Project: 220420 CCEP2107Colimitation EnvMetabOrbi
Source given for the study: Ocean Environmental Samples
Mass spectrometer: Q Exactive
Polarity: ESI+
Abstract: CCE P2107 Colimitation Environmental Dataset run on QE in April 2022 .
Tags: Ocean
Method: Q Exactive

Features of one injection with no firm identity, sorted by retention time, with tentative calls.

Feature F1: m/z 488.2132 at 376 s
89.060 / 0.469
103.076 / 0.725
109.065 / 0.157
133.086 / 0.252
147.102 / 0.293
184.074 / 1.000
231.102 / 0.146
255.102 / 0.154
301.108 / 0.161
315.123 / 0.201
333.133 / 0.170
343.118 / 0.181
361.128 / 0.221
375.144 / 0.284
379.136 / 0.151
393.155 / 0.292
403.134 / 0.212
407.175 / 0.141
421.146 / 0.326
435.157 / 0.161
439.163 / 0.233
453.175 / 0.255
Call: Small ions: 147.102 C7H15O3+, 133.086 C6H13O3+, 109.065 C7H9O+, 103.076 C5H11O2+, 89.060 C4H9O2+. Commonly read as 133.086 (polyethylene glycol unit), 89.060 (polyethylene glycol unit), though other structures fit.

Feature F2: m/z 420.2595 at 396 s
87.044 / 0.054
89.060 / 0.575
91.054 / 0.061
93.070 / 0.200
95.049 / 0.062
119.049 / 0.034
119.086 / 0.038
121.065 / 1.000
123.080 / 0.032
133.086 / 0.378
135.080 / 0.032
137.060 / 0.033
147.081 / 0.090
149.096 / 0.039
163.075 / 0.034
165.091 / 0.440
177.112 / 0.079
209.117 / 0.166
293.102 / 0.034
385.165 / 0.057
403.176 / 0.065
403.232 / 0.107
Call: [M+NH4]+ of C20H34O8, probably OCCOCCOCCOCCOCCOCCOCCOc1ccccc1. Likely class: Phenol ethers. Estimated probability 0.77.
Ranked candidates for C20H34O8 [M+NH4]+: OCCOCCOCCOCCOCCOCCOCCOc1ccccc1: 77% | other: 23%
Annotated peaks: 87.044 = C4H7O2+ | 89.060 = C4H9O2+ (piece *CCOCCO) | 91.054 = C7H7+ | 93.070 = C7H9+ | 95.049 = C6H7O+ (piece *Oc1ccccc1) | 121.065 = C8H9O+ (piece *CCOc1ccccc1) | 133.086 = C6H13O3+ (piece *CCOCCOCCO) | 147.081 = C10H11O+ | 165.091 = C10H13O2+ (piece *CCOCCOc1ccccc1) | 177.112 = C8H17O4+ (piece *CCOCCOCCOCCO) | 209.117 = C12H17O3+ (piece *CCOCCOCCOc1ccccc1) | 403.232 = C20H35O8+

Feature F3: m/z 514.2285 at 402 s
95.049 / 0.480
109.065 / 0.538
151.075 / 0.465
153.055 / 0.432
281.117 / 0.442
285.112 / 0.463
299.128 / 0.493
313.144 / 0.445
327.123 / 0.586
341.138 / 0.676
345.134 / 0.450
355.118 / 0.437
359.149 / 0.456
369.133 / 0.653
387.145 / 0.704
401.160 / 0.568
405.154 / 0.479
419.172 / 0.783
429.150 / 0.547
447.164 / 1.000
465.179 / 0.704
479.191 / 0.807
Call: C24H36NO11+; most likely C24H32O11 as [M+NH4]+. No structure assigned. Estimated probability 0.97.
Annotated peaks: 95.049 = C6H7O+ | 109.065 = C7H9O+ | 151.075 = C9H11O2+ | 153.055 = C8H9O3+ | 281.117 = C18H17O3+ | 369.133 = C21H21O6+ | 387.145 = C21H23O7+ | 401.160 = C22H25O7+ | 405.154 = C21H25O8+ | 479.191 = C24H31O10+

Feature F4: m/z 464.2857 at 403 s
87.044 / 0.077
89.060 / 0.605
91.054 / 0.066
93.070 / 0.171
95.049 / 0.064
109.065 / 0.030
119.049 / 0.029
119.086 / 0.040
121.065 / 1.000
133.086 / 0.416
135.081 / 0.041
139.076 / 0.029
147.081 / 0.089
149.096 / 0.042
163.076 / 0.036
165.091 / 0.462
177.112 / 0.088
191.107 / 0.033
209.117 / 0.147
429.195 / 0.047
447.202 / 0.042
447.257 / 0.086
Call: [M+NH4]+ of C22H38O9; best candidate, uncertain: OCCOCCOCCOCCOCCOCCOCCOCCOc1ccccc1. Likely class: Phenol ethers. Estimated probability 0.67.
Ranked candidates for C22H38O9 [M+NH4]+: OCCOCCOCCOCCOCCOCCOCCOCCOc1ccccc1: 67% | other: 33%
Annotated peaks: 87.044 = C4H7O2+ | 89.060 = C4H9O2+ | 91.054 = C7H7+ | 93.070 = C7H9+ | 95.049 = C6H7O+ | 119.086 = C9H11+ | 121.065 = C8H9O+ | 133.086 = C6H13O3+ | 135.081 = C9H11O+ | 147.081 = C10H11O+ | 149.096 = C10H13O+ | 165.091 = C10H13O2+ | 177.112 = C8H17O4+ | 209.117 = C12H17O3+

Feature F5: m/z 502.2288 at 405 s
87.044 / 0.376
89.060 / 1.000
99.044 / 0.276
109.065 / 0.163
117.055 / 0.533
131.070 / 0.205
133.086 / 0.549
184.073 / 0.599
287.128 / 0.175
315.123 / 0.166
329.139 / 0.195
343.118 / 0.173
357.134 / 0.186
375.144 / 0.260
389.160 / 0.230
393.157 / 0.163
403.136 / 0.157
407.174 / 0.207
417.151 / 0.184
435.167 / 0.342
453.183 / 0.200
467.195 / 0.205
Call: Small ions: 133.086 C6H13O3+, 131.070 C6H11O3+, 117.055 C5H9O3+, 109.065 C7H9O+, 99.044 C5H7O2+, 89.060 C4H9O2+, 87.044 C4H7O2+. Commonly read as 133.086 (polyethylene glycol unit), 89.060 (polyethylene glycol unit), though other structures fit.

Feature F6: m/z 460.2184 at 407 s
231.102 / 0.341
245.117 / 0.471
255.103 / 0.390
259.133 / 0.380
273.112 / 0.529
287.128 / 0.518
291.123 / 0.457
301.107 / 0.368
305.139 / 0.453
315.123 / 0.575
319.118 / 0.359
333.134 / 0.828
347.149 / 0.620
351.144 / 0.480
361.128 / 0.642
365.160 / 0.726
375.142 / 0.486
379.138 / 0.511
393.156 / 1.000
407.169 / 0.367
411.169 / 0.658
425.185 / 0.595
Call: C21H34NO10+; most likely C21H30O10 as [M+NH4]+. No structure assigned. Estimated probability 0.89.
Annotated peaks: 231.102 = C14H15O3+ | 245.117 = C15H17O3+ | 315.123 = C18H19O5+ | 333.134 = C18H21O6+ | 347.149 = C19H23O6+ | 351.144 = C18H23O7+ | 361.128 = C19H21O7+ | 365.160 = C19H25O7+ | 379.138 = C19H23O8+ | 393.156 = C20H25O8+

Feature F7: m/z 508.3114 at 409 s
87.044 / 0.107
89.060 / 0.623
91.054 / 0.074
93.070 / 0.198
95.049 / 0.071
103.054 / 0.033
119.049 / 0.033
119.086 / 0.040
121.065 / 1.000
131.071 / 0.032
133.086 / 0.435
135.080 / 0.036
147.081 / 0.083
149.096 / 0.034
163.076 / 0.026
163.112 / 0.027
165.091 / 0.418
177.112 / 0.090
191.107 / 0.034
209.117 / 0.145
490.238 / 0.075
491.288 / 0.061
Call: [M+NH4]+ of C24H42O10, probably OCCOCCOCCOCCOCCOCCOCCOCCOCCOc1ccccc1. Likely class: Phenol ethers. Estimated probability 0.76.
Ranked candidates for C24H42O10 [M+NH4]+: OCCOCCOCCOCCOCCOCCOCCOCCOCCOc1ccccc1: 76% | other: 24%
Annotated peaks: 87.044 = C4H7O2+ | 89.060 = C4H9O2+ (piece *CCOCCO) | 91.054 = C7H7+ | 93.070 = C7H9+ | 95.049 = C6H7O+ (piece *Oc1ccccc1) | 121.065 = C8H9O+ (piece *CCOc1ccccc1) | 133.086 = C6H13O3+ (piece *CCOCCOCCO) | 147.081 = C10H11O+ | 165.091 = C10H13O2+ (piece *CCOCCOc1ccccc1) | 177.112 = C8H17O4+ (piece *CCOCCOCCOCCO) | 209.117 = C12H17O3+ (piece *CCOCCOCCOc1ccccc1)

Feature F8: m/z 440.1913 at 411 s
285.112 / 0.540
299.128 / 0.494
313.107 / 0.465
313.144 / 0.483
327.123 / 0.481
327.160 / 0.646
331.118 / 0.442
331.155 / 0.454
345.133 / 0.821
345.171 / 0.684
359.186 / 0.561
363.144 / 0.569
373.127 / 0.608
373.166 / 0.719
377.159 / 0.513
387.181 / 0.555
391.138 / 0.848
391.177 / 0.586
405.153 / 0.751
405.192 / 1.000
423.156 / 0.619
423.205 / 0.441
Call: C21H30NO9+; most likely C21H26O9 as [M+NH4]+. No structure assigned. Estimated probability 0.96.
Annotated peaks: 299.128 = C18H19O4+ | 313.107 = C18H17O5+ | 313.144 = C19H21O4+ | 327.123 = C19H19O5+ | 327.160 = C20H23O4+ | 331.118 = C18H19O6+ | 331.155 = C19H23O5+ | 345.133 = C19H21O6+ | 345.171 = C20H25O5+ | 363.144 = C19H23O7+ | 377.159 = C20H25O7+ | 391.138 = C20H23O8+

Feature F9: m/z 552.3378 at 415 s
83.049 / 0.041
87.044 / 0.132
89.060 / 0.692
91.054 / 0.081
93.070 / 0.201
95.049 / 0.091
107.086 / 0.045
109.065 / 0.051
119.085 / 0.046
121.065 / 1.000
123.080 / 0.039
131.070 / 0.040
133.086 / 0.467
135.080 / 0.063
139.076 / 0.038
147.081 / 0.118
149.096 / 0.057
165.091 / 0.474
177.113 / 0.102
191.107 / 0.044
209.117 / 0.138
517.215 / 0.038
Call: [M+NH4]+ of C26H46O11, probably OCCOCCOCCOCCOCCOCCOCCOCCOCCOCCOc1ccccc1. Likely class: Phenol ethers. Estimated probability 0.73.
Ranked candidates for C26H46O11 [M+NH4]+: OCCOCCOCCOCCOCCOCCOCCOCCOCCOCCOc1ccccc1: 73% | other: 27%
Annotated peaks: 83.049 = C5H7O+ | 87.044 = C4H7O2+ | 89.060 = C4H9O2+ (piece *CCOCCO) | 91.054 = C7H7+ | 93.070 = C7H9+ | 95.049 = C6H7O+ (piece *Oc1ccccc1) | 107.086 = C8H11+ | 109.065 = C7H9O+ (piece *COc1ccccc1) | 119.085 = C9H11+ | 121.065 = C8H9O+ (piece *CCOc1ccccc1) | 131.070 = C6H11O3+ | 133.086 = C6H13O3+ (piece *CCOCCOCCO) | 135.080 = C9H11O+ | 147.081 = C10H11O+ | 149.096 = C10H13O+ | 165.091 = C10H13O2+ (piece *CCOCCOc1ccccc1) | 177.113 = C8H17O4+ (piece *CCOCCOCCOCCO) | 191.107 = C12H15O2+ | 209.117 = C12H17O3+ (piece *CCOCCOCCOc1ccccc1)

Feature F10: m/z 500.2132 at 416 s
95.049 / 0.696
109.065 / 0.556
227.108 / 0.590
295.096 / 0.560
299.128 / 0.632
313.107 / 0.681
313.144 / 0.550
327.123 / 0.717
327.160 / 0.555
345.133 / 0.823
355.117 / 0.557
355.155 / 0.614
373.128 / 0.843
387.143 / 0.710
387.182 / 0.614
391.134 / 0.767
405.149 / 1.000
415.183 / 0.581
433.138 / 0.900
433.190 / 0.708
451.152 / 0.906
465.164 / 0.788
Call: Ion formula C23H34NO11+; adduct and structure open. This scan alone may not settle the call. Estimated probability 0.97.
Annotated peaks: 95.049 = C6H7O+ | 109.065 = C7H9O+ | 227.108 = C15H15O2+ | 327.160 = C20H23O4+ | 355.117 = C20H19O6+ | 355.155 = C21H23O5+ | 373.128 = C20H21O7+ | 387.143 = C21H23O7+ | 387.182 = C22H27O6+ | 415.183 = C19H29NO9+•

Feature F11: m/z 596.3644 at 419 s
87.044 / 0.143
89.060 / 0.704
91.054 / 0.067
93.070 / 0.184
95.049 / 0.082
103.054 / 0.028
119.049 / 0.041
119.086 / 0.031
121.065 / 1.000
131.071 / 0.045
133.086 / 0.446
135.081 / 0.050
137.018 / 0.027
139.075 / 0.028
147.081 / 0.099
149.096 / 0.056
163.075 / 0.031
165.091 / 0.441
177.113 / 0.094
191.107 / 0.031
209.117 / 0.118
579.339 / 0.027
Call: [M+NH4]+ of C28H50O12, probably OCCOCCOCCOCCOCCOCCOCCOCCOCCOCCOCCOc1ccccc1. Likely class: Phenol ethers. Estimated probability 0.76.
Ranked candidates for C28H50O12 [M+NH4]+: OCCOCCOCCOCCOCCOCCOCCOCCOCCOCCOCCOc1ccccc1: 76% | other: 24%
Annotated peaks: 87.044 = C4H7O2+ | 89.060 = C4H9O2+ (piece *CCOCCO) | 91.054 = C7H7+ | 93.070 = C7H9+ | 95.049 = C6H7O+ (piece *Oc1ccccc1) | 119.049 = C8H7O+ | 121.065 = C8H9O+ (piece *CCOc1ccccc1) | 131.071 = C6H11O3+ | 133.086 = C6H13O3+ (piece *CCOCCOCCO) | 135.081 = C9H11O+ | 147.081 = C10H11O+ | 149.096 = C10H13O+ | 165.091 = C10H13O2+ (piece *CCOCCOc1ccccc1) | 177.113 = C8H17O4+ (piece *CCOCCOCCOCCO) | 209.117 = C12H17O3+ (piece *CCOCCOCCOc1ccccc1)

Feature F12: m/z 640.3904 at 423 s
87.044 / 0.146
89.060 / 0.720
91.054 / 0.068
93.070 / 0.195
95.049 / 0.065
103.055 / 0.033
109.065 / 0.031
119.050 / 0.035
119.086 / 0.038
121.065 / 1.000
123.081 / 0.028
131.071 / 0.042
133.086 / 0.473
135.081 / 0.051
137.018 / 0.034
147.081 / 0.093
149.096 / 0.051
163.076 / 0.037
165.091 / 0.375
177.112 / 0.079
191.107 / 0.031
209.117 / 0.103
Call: [M+NH4]+ of C30H54O13, probably OCCOCCOCCOCCOCCOCCOCCOCCOCCOCCOCCOCCOc1ccccc1. Likely class: Phenol ethers. Estimated probability 0.74.
Ranked candidates for C30H54O13 [M+NH4]+: OCCOCCOCCOCCOCCOCCOCCOCCOCCOCCOCCOCCOc1ccccc1: 74% | other: 26%
Annotated peaks: 87.044 = C4H7O2+ | 89.060 = C4H9O2+ (piece *CCOCCO) | 91.054 = C7H7+ | 93.070 = C7H9+ | 95.049 = C6H7O+ (piece *Oc1ccccc1) | 121.065 = C8H9O+ (piece *CCOc1ccccc1) | 131.071 = C6H11O3+ | 133.086 = C6H13O3+ (piece *CCOCCOCCO) | 135.081 = C9H11O+ | 147.081 = C10H11O+ | 149.096 = C10H13O+ | 165.091 = C10H13O2+ (piece *CCOCCOc1ccccc1) | 177.112 = C8H17O4+ (piece *CCOCCOCCOCCO) | 209.117 = C12H17O3+ (piece *CCOCCOCCOc1ccccc1)

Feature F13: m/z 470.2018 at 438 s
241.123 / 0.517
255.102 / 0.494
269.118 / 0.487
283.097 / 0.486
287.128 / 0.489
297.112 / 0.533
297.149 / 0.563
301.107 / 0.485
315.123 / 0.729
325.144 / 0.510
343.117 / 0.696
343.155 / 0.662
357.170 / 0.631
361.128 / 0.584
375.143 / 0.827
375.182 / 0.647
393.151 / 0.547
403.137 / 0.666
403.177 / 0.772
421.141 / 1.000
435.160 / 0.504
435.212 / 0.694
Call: C22H32NO10+; most likely C22H28O10 as [M+NH4]+. No structure assigned. Estimated probability 0.96.
Annotated peaks: 241.123 = C16H17O2+ | 255.102 = C16H15O3+ | 287.128 = C17H19O4+ | 297.149 = C19H21O3+ | 325.144 = C20H21O4+ | 343.117 = C19H19O6+ | 343.155 = C20H23O5+ | 357.170 = C21H25O5+ | 361.128 = C19H21O7+ | 375.143 = C20H23O7+

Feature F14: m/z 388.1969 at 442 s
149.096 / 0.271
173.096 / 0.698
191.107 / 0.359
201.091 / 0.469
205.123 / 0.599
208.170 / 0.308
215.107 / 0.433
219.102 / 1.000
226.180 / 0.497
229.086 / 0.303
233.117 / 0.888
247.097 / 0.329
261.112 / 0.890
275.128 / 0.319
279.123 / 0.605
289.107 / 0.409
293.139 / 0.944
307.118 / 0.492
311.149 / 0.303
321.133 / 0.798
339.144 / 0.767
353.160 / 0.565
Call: Ion formula C18H30NO8+; adduct and structure open. Estimated probability 0.99.
Annotated peaks: 149.096 = C10H13O+ | 173.096 = C12H13O+ | 191.107 = C12H15O2+ | 201.091 = C13H13O2+ | 205.123 = C13H17O2+ | 208.170 = C13H22NO+ | 226.180 = C13H24NO2+ | 261.112 = C15H17O4+ | 275.128 = C16H19O4+ | 279.123 = C15H19O5+ | 289.107 = C16H17O5+ | 293.139 = C16H21O5+ | 307.118 = C16H19O6+ | 311.149 = C16H23O6+ | 321.133 = C17H21O6+ | 339.144 = C17H23O7+ | 353.160 = C18H25O7+

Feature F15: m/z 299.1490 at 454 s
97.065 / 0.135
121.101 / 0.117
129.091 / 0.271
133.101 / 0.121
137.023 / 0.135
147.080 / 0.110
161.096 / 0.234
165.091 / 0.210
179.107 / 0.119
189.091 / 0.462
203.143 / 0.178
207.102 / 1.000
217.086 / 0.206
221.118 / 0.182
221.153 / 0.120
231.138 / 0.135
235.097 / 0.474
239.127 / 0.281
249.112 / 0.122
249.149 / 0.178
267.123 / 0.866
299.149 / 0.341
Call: C15H23O6+; most likely C15H22O6 as [M+H]+. No structure assigned. Estimated probability 0.89.
Annotated peaks: 97.065 = C6H9O+ | 121.101 = C9H13+ | 129.091 = C7H13O2+ | 133.101 = C10H13+ | 137.023 = C7H5O3+ | 147.080 = C10H11O+ | 161.096 = C11H13O+ | 165.091 = C10H13O2+ | 179.107 = C11H15O2+ | 189.091 = C12H13O2+ | 203.143 = C14H19O+ | 207.102 = C12H15O3+ | 217.086 = C13H13O3+ | 221.118 = C13H17O3+ | 221.153 = C14H21O2+ | 235.097 = C13H15O4+ | 239.127 = C13H19O4+ | 249.112 = C14H17O4+ | 267.123 = C14H19O5+ | 299.149 = C15H23O6+ precursor

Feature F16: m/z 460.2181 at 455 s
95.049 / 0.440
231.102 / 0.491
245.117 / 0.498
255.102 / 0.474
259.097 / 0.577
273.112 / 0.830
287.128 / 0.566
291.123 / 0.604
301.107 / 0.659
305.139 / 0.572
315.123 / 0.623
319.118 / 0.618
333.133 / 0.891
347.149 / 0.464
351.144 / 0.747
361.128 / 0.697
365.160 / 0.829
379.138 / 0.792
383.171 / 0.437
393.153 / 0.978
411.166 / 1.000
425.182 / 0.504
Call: C21H34NO10+; most likely C21H30O10 as [M+NH4]+. No structure assigned. Estimated probability 0.87.
Annotated peaks: 95.049 = C6H7O+ | 231.102 = C14H15O3+ | 245.117 = C15H17O3+ | 315.123 = C18H19O5+ | 333.133 = C18H21O6+ | 347.149 = C19H23O6+ | 351.144 = C18H23O7+ | 361.128 = C19H21O7+ | 365.160 = C19H25O7+ | 379.138 = C19H23O8+ | 383.171 = C19H27O8+ | 411.166 = C20H27O9+ | 425.182 = C21H29O9+

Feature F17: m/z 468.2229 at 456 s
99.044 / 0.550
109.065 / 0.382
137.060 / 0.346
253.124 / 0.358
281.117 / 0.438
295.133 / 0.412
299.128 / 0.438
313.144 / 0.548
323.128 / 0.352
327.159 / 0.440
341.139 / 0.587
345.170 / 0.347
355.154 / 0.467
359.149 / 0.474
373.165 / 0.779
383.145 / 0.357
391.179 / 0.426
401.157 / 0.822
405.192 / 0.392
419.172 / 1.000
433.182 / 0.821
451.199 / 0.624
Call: C23H34NO9+; most likely C23H30O9 as [M+NH4]+. No structure assigned. Estimated probability 0.96.
Annotated peaks: 99.044 = C5H7O2+ | 109.065 = C7H9O+ | 137.060 = C8H9O2+ | 323.128 = C20H19O4+ | 327.159 = C20H23O4+ | 341.139 = C20H21O5+ | 345.170 = C20H25O5+ | 355.154 = C21H23O5+ | 359.149 = C20H23O6+ | 373.165 = C21H25O6+ | 405.192 = C22H29O7+

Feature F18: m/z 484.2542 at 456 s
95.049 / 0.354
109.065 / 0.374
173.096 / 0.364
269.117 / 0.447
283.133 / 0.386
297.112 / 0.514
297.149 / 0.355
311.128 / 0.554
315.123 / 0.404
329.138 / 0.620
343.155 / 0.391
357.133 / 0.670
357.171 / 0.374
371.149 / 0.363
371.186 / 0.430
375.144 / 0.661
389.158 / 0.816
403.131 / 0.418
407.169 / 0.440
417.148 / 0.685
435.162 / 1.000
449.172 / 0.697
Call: C24H38NO9+; most likely C24H34O9 as [M+NH4]+. No structure assigned. Some main peaks are unassigned, so the spectrum may be mixed.

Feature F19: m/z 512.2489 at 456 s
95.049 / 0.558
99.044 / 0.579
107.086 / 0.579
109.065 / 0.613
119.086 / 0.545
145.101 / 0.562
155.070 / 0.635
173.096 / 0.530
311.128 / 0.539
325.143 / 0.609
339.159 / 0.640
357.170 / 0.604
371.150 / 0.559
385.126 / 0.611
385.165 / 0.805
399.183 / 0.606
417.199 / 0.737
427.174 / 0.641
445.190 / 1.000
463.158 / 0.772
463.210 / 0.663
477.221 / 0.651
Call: Tentative composition C25H38NO10+. This scan alone may not settle the call. Estimated probability 0.75.
Annotated peaks: 95.049 = C6H7O+ | 99.044 = C5H7O2+ | 107.086 = C8H11+ | 109.065 = C7H9O+ | 119.086 = C9H11+ | 145.101 = C11H13+ | 155.070 = C8H11O3+ | 173.096 = C12H13O+ | 385.165 = C22H25O6+ | 417.199 = C19H31NO9+•

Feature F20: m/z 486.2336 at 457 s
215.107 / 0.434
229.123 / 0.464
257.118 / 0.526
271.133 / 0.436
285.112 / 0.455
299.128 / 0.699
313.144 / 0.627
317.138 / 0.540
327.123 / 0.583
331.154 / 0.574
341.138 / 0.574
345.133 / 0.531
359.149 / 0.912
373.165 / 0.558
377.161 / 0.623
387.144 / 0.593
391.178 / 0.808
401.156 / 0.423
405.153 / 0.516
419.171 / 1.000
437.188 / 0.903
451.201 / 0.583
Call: Ion formula C23H36NO10+; adduct and structure open.

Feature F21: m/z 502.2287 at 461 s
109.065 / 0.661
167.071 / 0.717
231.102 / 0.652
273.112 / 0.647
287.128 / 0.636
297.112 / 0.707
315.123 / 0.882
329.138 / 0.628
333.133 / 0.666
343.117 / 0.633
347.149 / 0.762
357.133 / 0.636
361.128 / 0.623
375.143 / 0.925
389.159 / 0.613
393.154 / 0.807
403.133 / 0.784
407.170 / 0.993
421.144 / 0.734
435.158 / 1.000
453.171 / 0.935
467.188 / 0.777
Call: Ion formula C23H36NO11+; adduct and structure open. This ion alone may not settle the call. Estimated probability 0.90.
Annotated peaks: 109.065 = C7H9O+ | 167.071 = C9H11O3+ | 231.102 = C14H15O3+ | 273.112 = C16H17O4+ | 357.133 = C20H21O6+ | 375.143 = C20H23O7+ | 389.159 = C21H25O7+ | 407.170 = C21H27O8+

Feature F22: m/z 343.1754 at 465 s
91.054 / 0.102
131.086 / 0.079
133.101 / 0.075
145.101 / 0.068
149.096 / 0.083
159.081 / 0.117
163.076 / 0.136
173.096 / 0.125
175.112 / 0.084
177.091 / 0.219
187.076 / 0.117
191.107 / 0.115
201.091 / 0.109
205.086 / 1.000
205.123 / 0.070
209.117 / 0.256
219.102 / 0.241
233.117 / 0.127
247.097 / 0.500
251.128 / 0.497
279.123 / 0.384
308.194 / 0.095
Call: C17H27O7+; most likely C17H26O7 as [M+H]+. No structure assigned. Estimated probability 0.88.
Annotated peaks: 91.054 = C7H7+ | 131.086 = C10H11+ | 133.101 = C10H13+ | 145.101 = C11H13+ | 149.096 = C10H13O+ | 159.081 = C11H11O+ | 163.076 = C10H11O2+ | 173.096 = C12H13O+ | 175.112 = C12H15O+ | 177.091 = C11H13O2+ | 187.076 = C12H11O2+ | 191.107 = C12H15O2+ | 205.123 = C13H17O2+ | 209.117 = C12H17O3+ | 233.117 = C14H17O3+ | 247.097 = C14H15O4+ | 251.128 = C14H19O4+ | 279.123 = C15H19O5+
